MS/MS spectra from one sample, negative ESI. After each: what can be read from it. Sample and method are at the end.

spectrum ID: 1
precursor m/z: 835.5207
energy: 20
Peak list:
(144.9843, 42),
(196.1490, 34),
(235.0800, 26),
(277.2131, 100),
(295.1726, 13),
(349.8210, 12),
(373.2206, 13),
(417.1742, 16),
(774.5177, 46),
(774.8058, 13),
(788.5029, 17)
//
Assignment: Best ion formula, uncertain: C46H75O13-. Much of the strong signal is not assigned to this ion. RT = 3.0 min

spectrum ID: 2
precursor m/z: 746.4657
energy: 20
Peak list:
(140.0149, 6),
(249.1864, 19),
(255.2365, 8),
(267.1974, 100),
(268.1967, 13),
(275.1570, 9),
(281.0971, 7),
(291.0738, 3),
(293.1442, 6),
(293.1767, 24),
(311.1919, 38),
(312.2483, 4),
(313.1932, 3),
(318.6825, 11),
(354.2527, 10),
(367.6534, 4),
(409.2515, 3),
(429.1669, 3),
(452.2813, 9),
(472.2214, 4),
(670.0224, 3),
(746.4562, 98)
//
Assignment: Best ion formula, uncertain: C38H69NO11P-. RT = 2.5 min.
Peak assignments: 746.4562 = C38H69NO11P- precursor; 293.1767 = C17H25O4-; 281.0971 = C21H13O-; 267.1974 = C16H27O3-; 249.1864 = C16H25O2-

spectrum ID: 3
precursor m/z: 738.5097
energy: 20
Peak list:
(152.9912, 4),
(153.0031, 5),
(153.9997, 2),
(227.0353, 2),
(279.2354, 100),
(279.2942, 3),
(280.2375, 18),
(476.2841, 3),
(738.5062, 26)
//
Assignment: Ion formula C41H73NO8P-; adduct and structure open. A better scan would help confirm this. RT = 3.5 min

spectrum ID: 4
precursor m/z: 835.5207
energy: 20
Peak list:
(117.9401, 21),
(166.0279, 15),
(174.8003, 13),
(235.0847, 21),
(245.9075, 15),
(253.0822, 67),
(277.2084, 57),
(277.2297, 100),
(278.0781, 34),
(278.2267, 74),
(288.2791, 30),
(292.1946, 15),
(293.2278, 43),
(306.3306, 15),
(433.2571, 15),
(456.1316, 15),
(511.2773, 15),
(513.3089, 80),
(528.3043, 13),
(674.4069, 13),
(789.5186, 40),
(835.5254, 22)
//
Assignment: Best ion formula, uncertain: C46H75O13-. A better scan would help confirm this. RT = 2.9 min

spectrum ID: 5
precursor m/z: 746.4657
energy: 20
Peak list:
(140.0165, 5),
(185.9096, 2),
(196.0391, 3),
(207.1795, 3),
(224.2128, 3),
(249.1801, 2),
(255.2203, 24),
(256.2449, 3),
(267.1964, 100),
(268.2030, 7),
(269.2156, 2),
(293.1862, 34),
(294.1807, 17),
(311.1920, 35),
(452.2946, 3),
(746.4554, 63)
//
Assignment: Best ion formula, uncertain: C38H69NO11P-. RT = 2.5 min.
Peak assignments: 746.4554 = C38H69NO11P- precursor; 293.1862 = C14H30O4P-; 268.2030 = C12H31NO3P-; 267.1964 = C16H27O3-

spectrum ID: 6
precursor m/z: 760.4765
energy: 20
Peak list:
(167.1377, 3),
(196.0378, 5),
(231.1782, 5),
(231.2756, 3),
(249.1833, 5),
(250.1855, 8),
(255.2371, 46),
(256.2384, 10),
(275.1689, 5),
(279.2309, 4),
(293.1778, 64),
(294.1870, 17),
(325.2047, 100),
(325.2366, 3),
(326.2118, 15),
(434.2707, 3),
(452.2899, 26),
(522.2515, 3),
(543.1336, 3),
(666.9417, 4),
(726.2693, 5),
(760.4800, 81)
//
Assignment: Ion C39H71NO11P-, likely [M-H]- of C39H72NO11P; structure open. Likely class: Glycerophospholipids. A better scan would help confirm this. RT = 2.8 min.
Peak assignments: 760.4800 = C39H71NO11P- precursor; 325.2047 = C21H27NO2-•; 294.1870 = C20H24NO-; 293.1778 = C20H23NO-•; 196.0378 = C5H11NO5P-

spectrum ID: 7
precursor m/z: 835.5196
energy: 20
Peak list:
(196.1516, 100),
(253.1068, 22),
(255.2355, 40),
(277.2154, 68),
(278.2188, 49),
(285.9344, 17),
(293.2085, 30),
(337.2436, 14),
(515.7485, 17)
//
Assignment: Best ion formula, uncertain: C46H75O13-. A better scan would help confirm this. Much of the strong signal is not assigned to this ion. RT = 3.0 min

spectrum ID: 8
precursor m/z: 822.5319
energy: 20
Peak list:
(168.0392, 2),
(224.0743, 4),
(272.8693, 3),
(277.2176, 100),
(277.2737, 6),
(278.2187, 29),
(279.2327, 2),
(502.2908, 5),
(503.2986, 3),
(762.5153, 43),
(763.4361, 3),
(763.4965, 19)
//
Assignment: Tentatively the lipid PC 36:6 (C44H76NO8P, [M+HCOO]-). RT = 3.6 min.
Peak assignments: 502.2908 = C25H45NO7P-; 277.2176 = C18H29O2-

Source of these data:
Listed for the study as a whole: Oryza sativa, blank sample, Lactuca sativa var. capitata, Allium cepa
MS platform: Waters Xevo G2 Q-Tof
This injection: cultivar: Fresh red; tissue: leaf, stem; organism: Allium cepa; growth med: soil (promix and vermiculite)
Study: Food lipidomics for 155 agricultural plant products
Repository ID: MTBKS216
